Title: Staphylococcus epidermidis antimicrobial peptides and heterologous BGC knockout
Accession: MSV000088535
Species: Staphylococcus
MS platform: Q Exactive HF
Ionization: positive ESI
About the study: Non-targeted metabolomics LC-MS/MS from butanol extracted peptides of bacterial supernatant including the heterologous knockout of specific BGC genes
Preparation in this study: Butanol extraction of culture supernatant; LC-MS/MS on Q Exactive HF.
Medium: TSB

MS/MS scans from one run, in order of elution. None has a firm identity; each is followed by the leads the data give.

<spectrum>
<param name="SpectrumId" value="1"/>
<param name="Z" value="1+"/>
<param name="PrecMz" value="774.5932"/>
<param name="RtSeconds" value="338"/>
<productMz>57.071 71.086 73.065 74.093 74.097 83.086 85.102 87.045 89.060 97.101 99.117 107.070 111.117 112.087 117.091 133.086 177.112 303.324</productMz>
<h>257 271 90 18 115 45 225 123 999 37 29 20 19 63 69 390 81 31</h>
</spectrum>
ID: C39H84NO13+; most likely C39H80O13 as [M+NH4]+. No structure assigned.
Peak assignments: 177.112: C8H17O4+ | 133.086: C6H13O3+ | 117.091: C6H13O2+ | 89.060: C4H9O2+ | 87.045: C4H7O2+ | 85.102: C6H13+ | 83.086: C6H11+ | 73.065: C4H9O+ | 71.086: C5H11+ | 57.071: C4H9+
Structure candidates for C39H80O13 [M+NH4]+, most likely first: 0.08 CCCCCCCCCCCCCCCOCCOCCOCCOCCOCCOCCOCCOCCOCCOCCOCCOCCO | 0.03 CCCCCCCCCCCCCOCC(C)OCC(C)OCCOCCOCCOCCOCCOCCOCCOCCOCCOCCO (in silico) | 0.03 CCCCCCCCCCCCOCC(C)OCC(C)OCC(C)OCCOCCOCCOCCOCCOCCOCCOCCOCCO (in silico) | 0.86 other

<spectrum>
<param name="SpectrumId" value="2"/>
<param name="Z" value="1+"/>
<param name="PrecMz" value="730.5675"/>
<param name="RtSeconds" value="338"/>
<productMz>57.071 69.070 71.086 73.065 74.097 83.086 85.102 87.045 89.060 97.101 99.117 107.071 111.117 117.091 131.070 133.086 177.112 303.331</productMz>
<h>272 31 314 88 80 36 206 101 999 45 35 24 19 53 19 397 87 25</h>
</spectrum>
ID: Tentatively CCCCCCCCCCCCCCCOCCOCCOCCOCCOCCOCCOCCOCCOCCOCCOCCO or a related isomer (C37H76O12, [M+NH4]+).
Peak assignments: 177.112: C8H17O4+ | 133.086: C6H13O3+ | 117.091: C6H13O2+ | 97.101: C7H13+ | 89.060: C4H9O2+ | 87.045: C4H7O2+ | 85.102: C6H13+ | 73.065: C4H9O+ | 71.086: C5H11+ | 57.071: C4H9+
Structure candidates for C37H76O12 [M+NH4]+, most likely first: 0.50 CCCCCCCCCCCCCCCOCCOCCOCCOCCOCCOCCOCCOCCOCCOCCOCCO | 0.50 other

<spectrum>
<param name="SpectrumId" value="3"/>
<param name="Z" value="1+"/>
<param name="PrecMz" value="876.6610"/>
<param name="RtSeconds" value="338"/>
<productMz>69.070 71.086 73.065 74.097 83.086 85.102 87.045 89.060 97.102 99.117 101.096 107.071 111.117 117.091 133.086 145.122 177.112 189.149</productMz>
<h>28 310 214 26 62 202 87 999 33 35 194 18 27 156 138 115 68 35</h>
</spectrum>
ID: Tentatively CCCCCCCCCCCCCCCCOCCOCCOCCOCCOCCOCCOCCOCCOCCOCCOCCOCCOCCOCCO or a related isomer (C44H90O15, [M+NH4]+). Class: Organooxygen compounds.
Peak assignments: 177.112: C8H17O4+ | 145.122: C8H17O2+ | 133.086: C6H13O3+ | 117.091: C6H13O2+ | 101.096: C6H13O+ | 89.060: C4H9O2+ | 87.045: C4H7O2+ | 85.102: C6H13+ | 83.086: C6H11+ | 73.065: C4H9O+ | 71.086: C5H11+
Structure candidates for C44H90O15 [M+NH4]+, most likely first: 0.60 CCCCCCCCCCCCCCCCOCCOCCOCCOCCOCCOCCOCCOCCOCCOCCOCCOCCOCCOCCO | 0.40 other

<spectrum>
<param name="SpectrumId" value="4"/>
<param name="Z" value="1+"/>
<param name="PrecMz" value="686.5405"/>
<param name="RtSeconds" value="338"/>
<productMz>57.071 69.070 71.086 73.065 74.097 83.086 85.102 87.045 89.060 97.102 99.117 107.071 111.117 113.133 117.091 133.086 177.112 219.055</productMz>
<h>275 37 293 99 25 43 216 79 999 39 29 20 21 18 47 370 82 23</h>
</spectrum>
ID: Tentatively CCCCCCCCCCCCCCCOCCOCCOCCOCCOCCOCCOCCOCCOCCOCCO or a related isomer (C35H72O11, [M+NH4]+). Class: Organooxygen compounds.
Peak assignments: 177.112: C8H17O4+ | 133.086: C6H13O3+ | 117.091: C6H13O2+ | 89.060: C4H9O2+ | 87.045: C4H7O2+ | 85.102: C6H13+ | 83.086: C6H11+ | 73.065: C4H9O+ | 71.086: C5H11+ | 57.071: C4H9+
Structure candidates for C35H72O11 [M+NH4]+, most likely first: 0.40 CCCCCCCCCCCCCCCOCCOCCOCCOCCOCCOCCOCCOCCOCCOCCO | 0.60 other

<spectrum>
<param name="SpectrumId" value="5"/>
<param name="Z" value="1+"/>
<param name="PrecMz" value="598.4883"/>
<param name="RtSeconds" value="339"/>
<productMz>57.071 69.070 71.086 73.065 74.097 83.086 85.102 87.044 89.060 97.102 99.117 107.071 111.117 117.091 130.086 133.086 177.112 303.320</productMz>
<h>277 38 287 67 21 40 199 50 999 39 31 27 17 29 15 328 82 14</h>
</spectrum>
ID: Tentatively CCCCCCCCCCCCCCCOCCOCCOCCOCCOCCOCCOCCOCCO or a related isomer (C31H64O9, [M+NH4]+). Class: Organooxygen compounds.
Peak assignments: 87.044: C4H7O2+ | 85.102: C6H13+ | 73.065: C4H9O+ | 71.086: C5H11+ | 57.071: C4H9+
Structure candidates for C31H64O9 [M+NH4]+, most likely first: 0.65 CCCCCCCCCCCCCCCOCCOCCOCCOCCOCCOCCOCCOCCO | 0.35 other

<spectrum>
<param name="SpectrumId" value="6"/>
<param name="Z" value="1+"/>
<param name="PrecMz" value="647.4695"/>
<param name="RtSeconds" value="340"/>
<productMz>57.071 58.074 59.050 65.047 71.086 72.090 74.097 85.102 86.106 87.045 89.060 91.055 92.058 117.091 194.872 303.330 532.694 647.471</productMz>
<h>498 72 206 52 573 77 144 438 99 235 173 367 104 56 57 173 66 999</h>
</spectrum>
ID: Tentatively CCCCCCCCCCCCCCCOCCOCCOCCOCCOCCOCCOCCOCCOCCO or a related isomer (C33H68O10, [M+Na]+). Class: Organooxygen compounds. This ion alone may not settle the call.
Peak assignments: 647.471: C33H68NaO10+ (precursor) | 117.091: C6H13O2+ | 91.055: C7H7+ | 89.060: C4H9O2+ | 87.045: C4H7O2+ | 85.102: C6H13+ | 71.086: C5H11+ | 59.050: C3H7O+ | 57.071: C4H9+

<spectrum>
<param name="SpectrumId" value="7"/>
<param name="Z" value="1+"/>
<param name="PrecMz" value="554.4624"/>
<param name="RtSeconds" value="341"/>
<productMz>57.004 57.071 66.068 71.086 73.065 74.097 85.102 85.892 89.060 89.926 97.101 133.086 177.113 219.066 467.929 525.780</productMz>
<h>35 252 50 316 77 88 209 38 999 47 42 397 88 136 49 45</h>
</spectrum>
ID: Tentatively CCCCCCCCCCCCCCCOCCOCCOCCOCCOCCOCCOCCO or a related isomer (C29H60O8, [M+NH4]+). Class: Organooxygen compounds.
Peak assignments: 97.101: C7H13+ | 85.102: C6H13+ | 73.065: C4H9O+ | 71.086: C5H11+ | 57.071: C4H9+
Structure candidates for C29H60O8 [M+NH4]+, most likely first: 0.62 CCCCCCCCCCCCCCCOCCOCCOCCOCCOCCOCCOCCO | 0.38 other

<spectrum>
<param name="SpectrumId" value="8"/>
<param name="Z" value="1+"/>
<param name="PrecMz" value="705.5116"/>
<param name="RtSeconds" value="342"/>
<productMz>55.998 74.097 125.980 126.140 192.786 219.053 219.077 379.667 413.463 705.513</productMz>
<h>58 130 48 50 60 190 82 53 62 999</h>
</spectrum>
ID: Best ion formula, uncertain: C36H74NaO11+. This ion alone may not settle the call.

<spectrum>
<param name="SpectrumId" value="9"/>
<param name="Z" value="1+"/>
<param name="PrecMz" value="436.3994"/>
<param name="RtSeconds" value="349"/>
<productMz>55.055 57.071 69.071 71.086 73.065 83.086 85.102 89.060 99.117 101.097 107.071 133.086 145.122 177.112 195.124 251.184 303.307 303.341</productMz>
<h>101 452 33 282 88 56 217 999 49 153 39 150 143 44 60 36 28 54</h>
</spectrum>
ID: Tentatively 1-[2-[2-[2-(2-butoxyethoxy)ethoxy]ethoxy]ethoxy]dodecane, CCCCCCCCCCCCOCCOCCOCCOCCOCCCC or a related isomer (C24H50O5, [M+NH4]+). Class: Organooxygen compounds.
Peak assignments: 195.124: C8H19O5+ | 145.122: C8H17O2+ | 101.097: C6H13O+ | 99.117: C7H15+ | 85.102: C6H13+ | 83.086: C6H11+ | 73.065: C4H9O+ | 71.086: C5H11+ | 57.071: C4H9+ | 55.055: C4H7+
Structure candidates for C24H50O5 [M+NH4]+, most likely first: 0.65 1-[2-[2-[2-(2-butoxyethoxy)ethoxy]ethoxy]ethoxy]dodecane, CCCCCCCCCCCCOCCOCCOCCOCCOCCCC | 0.35 other

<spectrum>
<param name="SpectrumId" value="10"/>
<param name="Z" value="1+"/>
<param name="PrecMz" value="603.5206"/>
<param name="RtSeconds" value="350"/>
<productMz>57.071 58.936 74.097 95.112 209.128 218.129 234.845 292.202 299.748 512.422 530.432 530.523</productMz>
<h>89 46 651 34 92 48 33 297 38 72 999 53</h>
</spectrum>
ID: Small ions: 74.097 C4H12N+. Tentative formulas, best first: C36H67N4O3+ (52% of fragment height). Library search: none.

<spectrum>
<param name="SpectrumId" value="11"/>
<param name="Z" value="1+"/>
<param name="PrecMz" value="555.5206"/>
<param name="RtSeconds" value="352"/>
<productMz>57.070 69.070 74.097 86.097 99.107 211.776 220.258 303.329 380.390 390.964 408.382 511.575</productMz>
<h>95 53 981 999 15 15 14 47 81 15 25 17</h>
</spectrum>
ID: Small ions: 86.097 C5H12N+, 74.097 C4H12N+, 69.070 C5H9+, 57.070 C4H9+. Possible markers: 86.097 (leucine or isoleucine immonium). Tentative formulas, best first: C32H67N4O3+ (74% of fragment height). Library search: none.

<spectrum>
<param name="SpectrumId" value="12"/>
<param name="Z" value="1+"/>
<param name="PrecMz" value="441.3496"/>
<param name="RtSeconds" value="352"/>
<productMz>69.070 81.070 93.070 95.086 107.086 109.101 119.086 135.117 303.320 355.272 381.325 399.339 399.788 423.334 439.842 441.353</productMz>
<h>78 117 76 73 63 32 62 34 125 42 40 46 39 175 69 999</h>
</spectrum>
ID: Small ions: 135.117 C10H15+, 119.086 C9H11+, 107.086 C8H11+, 95.086 C7H11+, 93.070 C7H9+, 81.070 C6H9+, 69.070 C5H9+. No confident formula. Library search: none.

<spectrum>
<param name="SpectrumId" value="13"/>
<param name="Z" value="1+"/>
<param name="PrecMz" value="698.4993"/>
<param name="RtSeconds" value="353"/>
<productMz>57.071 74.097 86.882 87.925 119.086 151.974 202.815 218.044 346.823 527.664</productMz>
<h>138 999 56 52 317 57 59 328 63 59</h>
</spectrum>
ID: Small ions: 119.086 C9H11+, 74.097 C4H12N+. No confident formula. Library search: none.

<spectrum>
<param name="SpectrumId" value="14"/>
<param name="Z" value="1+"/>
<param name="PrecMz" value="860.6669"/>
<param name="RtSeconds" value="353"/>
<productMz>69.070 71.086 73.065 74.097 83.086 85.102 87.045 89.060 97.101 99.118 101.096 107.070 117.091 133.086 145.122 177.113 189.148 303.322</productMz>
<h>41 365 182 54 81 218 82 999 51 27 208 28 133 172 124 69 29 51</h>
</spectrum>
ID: C44H94NO14+; most likely C44H90O14 as [M+NH4]+. No structure assigned.
Peak assignments: 177.113: C8H17O4+ | 145.122: C8H17O2+ | 133.086: C6H13O3+ | 117.091: C6H13O2+ | 101.096: C6H13O+ | 97.101: C7H13+ | 89.060: C4H9O2+ | 87.045: C4H7O2+ | 85.102: C6H13+ | 83.086: C6H11+ | 73.065: C4H9O+ | 71.086: C5H11+ | 69.070: C5H9+
Structure candidates for C44H90O14 [M+NH4]+, most likely first: 0.51 CCCCCCCCCCCCCCCCCCOCCOCCOCCOCCOCCOCCOCCOCCOCCOCCOCCOCCOCCO | 0.49 other

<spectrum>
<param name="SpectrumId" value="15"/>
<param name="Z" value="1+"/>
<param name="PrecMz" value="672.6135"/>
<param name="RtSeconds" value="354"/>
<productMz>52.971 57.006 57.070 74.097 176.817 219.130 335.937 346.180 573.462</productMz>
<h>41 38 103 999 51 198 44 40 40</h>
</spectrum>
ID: Best ion formula, uncertain: C40H82NO6+.
Peak assignments: 74.097: C4H12N+ | 57.070: C4H9+

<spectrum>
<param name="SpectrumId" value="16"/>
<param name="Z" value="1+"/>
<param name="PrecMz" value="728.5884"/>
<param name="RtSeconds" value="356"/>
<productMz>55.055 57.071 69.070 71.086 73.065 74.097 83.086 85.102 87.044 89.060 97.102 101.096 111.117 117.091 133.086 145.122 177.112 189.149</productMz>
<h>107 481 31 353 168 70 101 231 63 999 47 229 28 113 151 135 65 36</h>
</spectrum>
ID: Tentatively CCCCCCCCCCCCCCCCCCOCCOCCOCCOCCOCCOCCOCCOCCOCCOCCO or a related isomer (C38H78O11, [M+NH4]+). Class: Organooxygen compounds.
Peak assignments: 145.122: C8H17O2+ | 117.091: C6H13O2+ | 101.096: C6H13O+ | 97.102: C7H13+ | 87.044: C4H7O2+ | 85.102: C6H13+ | 83.086: C6H11+ | 73.065: C4H9O+ | 71.086: C5H11+ | 57.071: C4H9+ | 55.055: C4H7+
Structure candidates for C38H78O11 [M+NH4]+, most likely first: 0.68 CCCCCCCCCCCCCCCCCCOCCOCCOCCOCCOCCOCCOCCOCCOCCOCCO | 0.32 other

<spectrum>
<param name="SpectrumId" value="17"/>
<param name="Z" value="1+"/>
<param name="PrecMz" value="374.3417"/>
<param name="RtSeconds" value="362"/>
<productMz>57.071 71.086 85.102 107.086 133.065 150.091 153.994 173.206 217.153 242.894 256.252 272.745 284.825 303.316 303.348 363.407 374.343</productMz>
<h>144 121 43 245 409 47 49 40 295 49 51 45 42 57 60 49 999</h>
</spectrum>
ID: C25H44NO+; most likely C25H43NO as [M+H]+. No structure assigned. Class: Benzene and substituted derivatives. This scan alone may not settle the call.
Peak assignments: 374.343: C25H44NO+ (precursor) | 150.091: C9H12NO+ | 133.065: C9H9O+ | 107.086: C8H11+ | 85.102: C6H13+ | 71.086: C5H11+ | 57.071: C4H9+

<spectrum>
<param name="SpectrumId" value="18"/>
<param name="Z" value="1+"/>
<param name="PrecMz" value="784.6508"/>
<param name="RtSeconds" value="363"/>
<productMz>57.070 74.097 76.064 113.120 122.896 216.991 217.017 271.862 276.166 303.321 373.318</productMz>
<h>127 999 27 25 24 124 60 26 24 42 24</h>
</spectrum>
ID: Small ions: 74.097 C4H12N+, 57.070 C4H9+. No confident formula. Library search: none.

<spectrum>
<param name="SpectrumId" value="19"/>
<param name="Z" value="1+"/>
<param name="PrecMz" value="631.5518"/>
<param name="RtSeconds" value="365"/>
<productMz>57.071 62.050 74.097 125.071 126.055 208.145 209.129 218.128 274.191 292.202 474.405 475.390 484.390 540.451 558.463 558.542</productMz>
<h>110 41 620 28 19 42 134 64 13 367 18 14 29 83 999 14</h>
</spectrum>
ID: Small ions: 74.097 C4H12N+. Tentative formulas, best first: C38H71N4O3+ (73% of fragment height). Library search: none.

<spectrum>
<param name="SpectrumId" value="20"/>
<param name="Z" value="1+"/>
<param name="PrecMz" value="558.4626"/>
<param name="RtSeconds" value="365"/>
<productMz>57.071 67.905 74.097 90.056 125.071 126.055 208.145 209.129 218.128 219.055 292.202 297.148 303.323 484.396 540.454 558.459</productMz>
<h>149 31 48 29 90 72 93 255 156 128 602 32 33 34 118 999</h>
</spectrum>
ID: Neutral losses: H2O to 540.454. Tentative formulas, best first: C34H60N3O3+ (63% of fragment height). Top candidate: [M+H]+ of C34H59N3O3. Assuming C34H60N3O3+: main product ions: 540.454 C34H58N3O2+, 292.202 C16H26N3O2+, 218.128 C12H16N3O+, 209.129 C11H17N2O2+, 208.145 C11H18N3O+, 126.055 C6H8NO2+, 125.071 C6H9N2O+, 90.056 C3H8NO2+, 74.097 C4H12N+, 57.071 C4H9+. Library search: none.

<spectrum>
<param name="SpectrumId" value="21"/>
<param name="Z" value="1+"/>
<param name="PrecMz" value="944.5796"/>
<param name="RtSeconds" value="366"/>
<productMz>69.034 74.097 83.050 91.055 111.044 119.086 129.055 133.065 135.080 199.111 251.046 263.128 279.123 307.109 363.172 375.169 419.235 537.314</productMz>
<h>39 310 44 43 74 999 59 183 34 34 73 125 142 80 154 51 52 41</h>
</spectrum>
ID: Small ions: 129.055 C6H9O3+, 119.086 C9H11+, 111.044 C6H7O2+, 74.097 C4H12N+. No confident formula. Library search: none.

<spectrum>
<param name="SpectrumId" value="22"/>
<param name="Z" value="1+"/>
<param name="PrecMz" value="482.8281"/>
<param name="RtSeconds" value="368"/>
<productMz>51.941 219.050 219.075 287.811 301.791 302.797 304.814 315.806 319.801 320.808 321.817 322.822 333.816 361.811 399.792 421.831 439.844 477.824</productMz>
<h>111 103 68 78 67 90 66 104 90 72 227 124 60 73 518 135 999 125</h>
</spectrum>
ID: Reads as inorganic or metal-containing ion.

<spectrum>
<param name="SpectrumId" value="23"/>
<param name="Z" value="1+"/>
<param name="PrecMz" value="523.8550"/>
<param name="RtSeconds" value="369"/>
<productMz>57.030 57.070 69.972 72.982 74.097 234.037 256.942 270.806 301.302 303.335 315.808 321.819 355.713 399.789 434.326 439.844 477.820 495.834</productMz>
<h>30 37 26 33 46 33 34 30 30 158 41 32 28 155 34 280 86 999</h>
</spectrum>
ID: Reads as inorganic or metal-containing ion.

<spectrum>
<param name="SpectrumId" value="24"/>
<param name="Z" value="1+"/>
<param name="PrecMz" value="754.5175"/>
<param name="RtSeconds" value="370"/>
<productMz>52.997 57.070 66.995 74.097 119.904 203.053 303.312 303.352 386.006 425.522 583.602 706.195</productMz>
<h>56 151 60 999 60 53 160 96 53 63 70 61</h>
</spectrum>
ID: Small ions: 74.097 C4H12N+, 57.070 C4H9+. No confident formula. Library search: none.

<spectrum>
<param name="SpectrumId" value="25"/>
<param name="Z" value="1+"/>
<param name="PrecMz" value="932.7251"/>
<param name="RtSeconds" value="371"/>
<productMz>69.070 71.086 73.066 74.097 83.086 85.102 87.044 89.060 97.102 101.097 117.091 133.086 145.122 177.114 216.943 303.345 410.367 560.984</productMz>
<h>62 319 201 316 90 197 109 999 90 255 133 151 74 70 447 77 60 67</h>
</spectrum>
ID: Small ions: 133.086 C6H13O3+, 117.091 C6H13O2+, 101.097 C6H13O+, 97.102 C7H13+, 89.060 C4H9O2+, 87.044 C4H7O2+, 85.102 C6H13+, 83.086 C6H11+, 74.097 C4H12N+, 71.086 C5H11+, 69.070 C5H9+. Possible markers: 133.086 (polyethylene glycol unit), 89.060 (polyethylene glycol unit). No confident formula. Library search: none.
